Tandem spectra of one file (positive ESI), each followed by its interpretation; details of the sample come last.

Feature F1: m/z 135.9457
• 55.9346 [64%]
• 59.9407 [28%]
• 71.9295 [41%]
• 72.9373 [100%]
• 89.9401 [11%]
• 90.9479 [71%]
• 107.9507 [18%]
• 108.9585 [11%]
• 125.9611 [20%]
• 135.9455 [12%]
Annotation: Reads as inorganic or metal-containing ion. Estimated probability 0.80. It comes off at 45 s.

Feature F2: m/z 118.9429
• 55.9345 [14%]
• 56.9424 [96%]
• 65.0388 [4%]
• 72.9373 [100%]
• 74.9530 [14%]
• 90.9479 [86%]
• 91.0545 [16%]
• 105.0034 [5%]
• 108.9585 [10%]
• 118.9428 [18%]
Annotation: Reads as inorganic or metal-containing ion. Estimated probability 0.80. It comes off at 46 s.

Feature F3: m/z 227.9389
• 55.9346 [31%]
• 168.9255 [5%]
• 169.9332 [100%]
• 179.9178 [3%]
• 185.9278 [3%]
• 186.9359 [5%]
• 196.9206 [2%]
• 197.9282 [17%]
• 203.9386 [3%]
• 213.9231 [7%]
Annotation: Reads as inorganic or metal-containing ion. Estimated probability 0.80. It comes off at 46 s.

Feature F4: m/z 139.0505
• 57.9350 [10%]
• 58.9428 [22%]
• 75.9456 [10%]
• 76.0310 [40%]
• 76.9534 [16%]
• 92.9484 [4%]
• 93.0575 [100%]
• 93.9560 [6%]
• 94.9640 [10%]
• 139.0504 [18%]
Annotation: C6H7N2O2+; most likely C6H6N2O2 as [M+H]+. No structure assigned. It comes off at 46 s.

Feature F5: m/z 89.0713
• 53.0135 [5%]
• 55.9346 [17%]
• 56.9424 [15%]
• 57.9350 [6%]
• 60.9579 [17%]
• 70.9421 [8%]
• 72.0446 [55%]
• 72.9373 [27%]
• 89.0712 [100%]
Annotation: C3H9N2O+; most likely C3H8N2O as [M+H]+. No structure assigned. It comes off at 47 s.

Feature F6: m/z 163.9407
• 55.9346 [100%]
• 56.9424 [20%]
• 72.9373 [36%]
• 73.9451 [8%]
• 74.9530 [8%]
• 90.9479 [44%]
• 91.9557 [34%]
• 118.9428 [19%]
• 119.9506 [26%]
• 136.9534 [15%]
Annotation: Reads as inorganic or metal-containing ion. Estimated probability 0.80. It comes off at 47 s.

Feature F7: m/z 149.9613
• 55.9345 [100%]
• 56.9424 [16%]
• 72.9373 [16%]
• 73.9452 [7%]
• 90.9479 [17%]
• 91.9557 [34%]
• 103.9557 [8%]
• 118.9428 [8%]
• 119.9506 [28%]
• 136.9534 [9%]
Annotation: Reads as inorganic or metal-containing ion. Estimated probability 0.80. It comes off at 47 s.

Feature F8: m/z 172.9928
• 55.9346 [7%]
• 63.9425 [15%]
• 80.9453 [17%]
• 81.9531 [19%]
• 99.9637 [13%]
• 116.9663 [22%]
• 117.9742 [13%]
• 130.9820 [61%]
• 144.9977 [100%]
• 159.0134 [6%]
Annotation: Reads as inorganic or metal-containing ion. Estimated probability 0.80. It comes off at 47 s.

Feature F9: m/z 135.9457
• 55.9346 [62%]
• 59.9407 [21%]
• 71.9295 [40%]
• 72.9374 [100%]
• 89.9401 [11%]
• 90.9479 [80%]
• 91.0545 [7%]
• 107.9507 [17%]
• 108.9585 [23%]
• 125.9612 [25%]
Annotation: Reads as inorganic or metal-containing ion. Estimated probability 0.80. It comes off at 48 s.

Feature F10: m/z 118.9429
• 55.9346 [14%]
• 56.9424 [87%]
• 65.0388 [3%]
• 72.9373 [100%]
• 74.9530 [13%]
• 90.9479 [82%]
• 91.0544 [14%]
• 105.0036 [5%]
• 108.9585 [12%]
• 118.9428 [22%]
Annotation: Reads as inorganic or metal-containing ion. Estimated probability 0.80. It comes off at 48 s.

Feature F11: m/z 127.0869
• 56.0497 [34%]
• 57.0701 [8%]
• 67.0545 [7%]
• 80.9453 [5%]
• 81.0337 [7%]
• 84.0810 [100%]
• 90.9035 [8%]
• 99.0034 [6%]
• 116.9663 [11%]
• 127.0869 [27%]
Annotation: C6H11N2O+; most likely C6H10N2O as [M+H]+. No structure assigned. Estimated probability 0.90. It comes off at 49 s.
Ranked candidates for C6H10N2O [M+H]+: C=CC1NC(=O)NC1C (in silico), p=14%; 4-ethyl-5,6-dihydro-1H-pyrimidin-2-one, CCC1=NC(=O)NCC1, p=10%; 5-ethyl-3,4-dihydro-1H-pyrimidin-2-one, CCC1=CNC(=O)NC1, p=6%; 5-ethyl-4-methyl-1,3-oxazol-2-amine, CCc1oc(N)nc1C, p=4%; 4-ethyl-5-methyl-1,3-oxazol-2-amine, CCc1nc(N)oc1C, p=4%; none of these, p=62%
Peak assignments: m/z 127.0869 precursor; m/z 84.0810 C5H10N+ (loss of HNCO); m/z 81.0337 C5H5O+ (loss of CH6N2); m/z 67.0545 C5H7+ (loss of CH4N2O); m/z 57.0701 C4H9+ (loss of C2H2N2O); m/z 56.0497 C3H6N+ (loss of C3H5NO)

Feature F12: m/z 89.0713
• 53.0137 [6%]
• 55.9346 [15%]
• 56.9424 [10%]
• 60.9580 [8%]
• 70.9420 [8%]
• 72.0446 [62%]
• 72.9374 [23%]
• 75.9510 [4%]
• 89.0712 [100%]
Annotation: C3H9N2O+; most likely C3H8N2O as [M+H]+. No structure assigned. It comes off at 49 s.

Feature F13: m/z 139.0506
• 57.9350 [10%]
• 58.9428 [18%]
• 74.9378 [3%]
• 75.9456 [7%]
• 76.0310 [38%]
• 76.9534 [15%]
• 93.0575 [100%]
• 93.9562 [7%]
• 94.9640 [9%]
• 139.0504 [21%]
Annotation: C6H7N2O2+; most likely C6H6N2O2 as [M+H]+. No structure assigned. It comes off at 50 s.

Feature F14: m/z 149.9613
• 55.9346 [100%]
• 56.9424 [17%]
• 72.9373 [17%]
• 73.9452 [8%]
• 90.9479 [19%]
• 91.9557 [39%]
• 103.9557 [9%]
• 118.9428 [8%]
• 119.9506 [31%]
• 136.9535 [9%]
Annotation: Reads as inorganic or metal-containing ion. Estimated probability 0.80. It comes off at 50 s.

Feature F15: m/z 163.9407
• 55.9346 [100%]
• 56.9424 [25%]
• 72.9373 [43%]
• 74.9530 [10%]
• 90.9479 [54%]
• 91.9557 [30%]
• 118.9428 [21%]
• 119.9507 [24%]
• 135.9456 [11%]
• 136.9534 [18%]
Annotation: Reads as inorganic or metal-containing ion. Estimated probability 0.80. It comes off at 50 s.

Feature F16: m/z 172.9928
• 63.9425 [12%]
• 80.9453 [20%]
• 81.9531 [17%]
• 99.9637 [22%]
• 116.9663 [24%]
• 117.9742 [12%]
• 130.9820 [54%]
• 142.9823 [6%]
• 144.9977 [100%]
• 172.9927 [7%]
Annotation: Reads as inorganic or metal-containing ion. Estimated probability 0.80. It comes off at 51 s.

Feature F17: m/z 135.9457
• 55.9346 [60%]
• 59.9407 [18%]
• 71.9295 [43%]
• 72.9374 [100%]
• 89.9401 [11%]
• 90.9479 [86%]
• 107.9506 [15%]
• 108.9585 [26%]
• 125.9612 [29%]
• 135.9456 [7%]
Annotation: Reads as inorganic or metal-containing ion. Estimated probability 0.80. It comes off at 51 s.

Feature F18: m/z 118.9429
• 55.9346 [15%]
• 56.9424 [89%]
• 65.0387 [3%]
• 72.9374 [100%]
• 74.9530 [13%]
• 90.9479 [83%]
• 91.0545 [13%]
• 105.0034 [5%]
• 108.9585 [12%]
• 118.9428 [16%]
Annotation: Reads as inorganic or metal-containing ion. Estimated probability 0.80. It comes off at 51 s.

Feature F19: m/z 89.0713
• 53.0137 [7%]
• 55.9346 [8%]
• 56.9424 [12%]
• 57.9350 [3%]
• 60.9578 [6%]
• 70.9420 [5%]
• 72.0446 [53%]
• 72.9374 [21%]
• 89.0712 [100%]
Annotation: C3H9N2O+; most likely C3H8N2O as [M+H]+. No structure assigned. It comes off at 52 s.

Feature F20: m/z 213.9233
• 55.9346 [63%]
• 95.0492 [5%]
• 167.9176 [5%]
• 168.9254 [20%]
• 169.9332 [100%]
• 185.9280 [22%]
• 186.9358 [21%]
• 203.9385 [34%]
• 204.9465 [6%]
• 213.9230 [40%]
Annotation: Reads as inorganic or metal-containing ion. Estimated probability 0.80. It comes off at 52 s.

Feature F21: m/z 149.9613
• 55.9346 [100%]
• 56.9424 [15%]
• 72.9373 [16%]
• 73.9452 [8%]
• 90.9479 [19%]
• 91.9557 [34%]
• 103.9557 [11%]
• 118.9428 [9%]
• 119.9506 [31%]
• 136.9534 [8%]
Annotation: Reads as inorganic or metal-containing ion. Estimated probability 0.80. It comes off at 53 s.

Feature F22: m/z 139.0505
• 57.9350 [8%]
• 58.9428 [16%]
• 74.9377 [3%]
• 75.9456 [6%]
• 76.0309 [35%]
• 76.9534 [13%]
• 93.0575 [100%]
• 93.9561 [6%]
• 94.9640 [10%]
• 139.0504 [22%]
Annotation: C6H7N2O2+; most likely C6H6N2O2 as [M+H]+. No structure assigned. It comes off at 53 s.

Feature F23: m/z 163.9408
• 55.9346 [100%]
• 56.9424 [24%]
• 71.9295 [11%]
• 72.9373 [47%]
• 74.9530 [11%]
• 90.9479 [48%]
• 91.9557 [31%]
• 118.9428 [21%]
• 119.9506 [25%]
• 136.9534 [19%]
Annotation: Reads as inorganic or metal-containing ion. Estimated probability 0.80. It comes off at 53 s.

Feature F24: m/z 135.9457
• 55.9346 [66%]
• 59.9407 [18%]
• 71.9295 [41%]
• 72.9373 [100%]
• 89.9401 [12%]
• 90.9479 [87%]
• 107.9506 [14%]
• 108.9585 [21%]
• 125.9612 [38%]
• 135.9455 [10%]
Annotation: Reads as inorganic or metal-containing ion. Estimated probability 0.80. It comes off at 54 s.

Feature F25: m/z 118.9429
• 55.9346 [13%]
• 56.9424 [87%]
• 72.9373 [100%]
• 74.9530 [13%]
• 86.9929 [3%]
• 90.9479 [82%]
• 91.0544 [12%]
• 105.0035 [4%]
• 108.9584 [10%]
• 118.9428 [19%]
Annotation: Reads as inorganic or metal-containing ion. Estimated probability 0.80. It comes off at 54 s.

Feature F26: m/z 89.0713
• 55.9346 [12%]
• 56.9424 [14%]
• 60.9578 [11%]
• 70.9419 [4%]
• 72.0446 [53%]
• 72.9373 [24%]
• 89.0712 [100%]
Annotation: C3H9N2O+; most likely C3H8N2O as [M+H]+. No structure assigned. It comes off at 55 s.

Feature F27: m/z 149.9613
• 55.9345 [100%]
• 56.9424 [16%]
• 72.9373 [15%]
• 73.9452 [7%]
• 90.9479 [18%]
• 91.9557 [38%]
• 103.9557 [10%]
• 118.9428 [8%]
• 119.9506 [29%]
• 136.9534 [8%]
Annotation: Reads as inorganic or metal-containing ion. Estimated probability 0.80. It comes off at 56 s.

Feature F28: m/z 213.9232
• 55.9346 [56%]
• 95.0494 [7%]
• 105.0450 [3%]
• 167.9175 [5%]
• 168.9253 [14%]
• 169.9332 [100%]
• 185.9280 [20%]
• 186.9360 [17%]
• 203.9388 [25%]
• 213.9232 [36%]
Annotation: Reads as inorganic or metal-containing ion. Estimated probability 0.80. It comes off at 56 s.

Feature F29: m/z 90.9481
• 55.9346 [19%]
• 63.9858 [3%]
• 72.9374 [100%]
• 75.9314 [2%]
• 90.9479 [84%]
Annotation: Reads as inorganic or metal-containing ion. A better scan would help confirm this. Estimated probability 0.78. It comes off at 56 s.

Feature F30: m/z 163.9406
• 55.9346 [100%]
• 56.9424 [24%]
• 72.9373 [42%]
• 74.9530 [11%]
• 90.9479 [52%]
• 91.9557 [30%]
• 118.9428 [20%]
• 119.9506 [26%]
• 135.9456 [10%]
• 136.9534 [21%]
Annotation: Reads as inorganic or metal-containing ion. Estimated probability 0.80. It comes off at 56 s.

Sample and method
Organism: Mus musculus
Instrument: Orbitrap ID-X
Preparation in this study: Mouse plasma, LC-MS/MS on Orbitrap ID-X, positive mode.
Time: 24 h
Method: positive mode, Orbitrap ID-X
Material: plasma
Treatment: Bothrops atrox venom
Data set: Snake Metabolomics bothrops Daboia
Repository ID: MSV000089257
